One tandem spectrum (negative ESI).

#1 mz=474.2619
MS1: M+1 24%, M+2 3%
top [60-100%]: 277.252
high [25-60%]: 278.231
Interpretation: Tentative composition C23H41NO7P-. This scan alone may not settle the call. Retention 74.8 min. Collision energy 35.

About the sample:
Listed for the study as a whole: Petroselinum crispum, blank sample
Instrument: LTQ-FT (Thermo Fisher Scientific)
Sample metadata: cultivar: Paramount; organism: Petroselinum crispum; treatment: cultivation shelf grown, 34S labeled; tissue: shoot
Title: LC-MS analysis of parsley
Accession: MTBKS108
